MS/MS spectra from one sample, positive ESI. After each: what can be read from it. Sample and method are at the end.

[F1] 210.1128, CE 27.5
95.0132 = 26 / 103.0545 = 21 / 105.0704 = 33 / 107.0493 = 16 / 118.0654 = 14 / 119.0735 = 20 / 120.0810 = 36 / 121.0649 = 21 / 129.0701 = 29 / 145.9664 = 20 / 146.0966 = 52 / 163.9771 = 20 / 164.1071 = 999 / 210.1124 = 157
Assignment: [M+H]+ of C11H15NO3; best candidate, uncertain: 2-(2-hydroxyethylamino)-3-phenylpropanoic acid, O=C(O)C(Cc1ccccc1)NCCO. Likely class: Carboxylic acids and derivatives. (p = 0.67).
Possible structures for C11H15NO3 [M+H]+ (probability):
0.67 2-(2-hydroxyethylamino)-3-phenylpropanoic acid, O=C(O)C(Cc1ccccc1)NCCO
0.33 none of these
Peak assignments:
146.0966 = C10H12N+ loss of CH2O2 + H2O
164.1071 = C10H14NO+ loss of CH2O2
210.1124 = C11H16NO3+ precursor

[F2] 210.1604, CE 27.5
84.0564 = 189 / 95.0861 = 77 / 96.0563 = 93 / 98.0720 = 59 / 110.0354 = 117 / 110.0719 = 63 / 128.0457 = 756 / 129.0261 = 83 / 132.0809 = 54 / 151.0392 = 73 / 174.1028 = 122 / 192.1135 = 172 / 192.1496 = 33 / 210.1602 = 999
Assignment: Fragments with one fitting formula: 110.0719 C5H8N3+, 110.0354 C4H4N3O+, 95.0861 C7H11+. No confident formula. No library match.

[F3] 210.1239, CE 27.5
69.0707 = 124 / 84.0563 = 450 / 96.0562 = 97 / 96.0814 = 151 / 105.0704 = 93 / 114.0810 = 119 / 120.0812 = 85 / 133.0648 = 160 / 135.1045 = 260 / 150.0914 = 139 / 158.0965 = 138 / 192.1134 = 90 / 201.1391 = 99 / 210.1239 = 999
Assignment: C10H16N3O2+; most likely C10H15N3O2 as [M+H]+. No structure assigned. (p = 0.87).
Possible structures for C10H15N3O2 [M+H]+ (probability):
0.25 4-(Methylnitrosamino)-1-(3-pyridyl)-1-butanol, CN(CCCC(O)c1cccnc1)N=O
0.75 none of these
Peak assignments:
69.0707 = C5H9+
84.0563 = C3H6N3+
96.0562 = C4H6N3+
96.0814 = C6H10N+
105.0704 = C8H9+
120.0812 = C8H10N+ loss of C2H6N2O2
133.0648 = C9H9O+ loss of CH7N3O
135.1045 = C9H13N+•
150.0914 = C9H12NO+ loss of CH4N2O
192.1134 = C10H14N3O+ loss of H2O
210.1239 = C10H16N3O2+ precursor

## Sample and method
Study organism: Selaginella moellendorffii
Acquired on: Q Exactive
Title: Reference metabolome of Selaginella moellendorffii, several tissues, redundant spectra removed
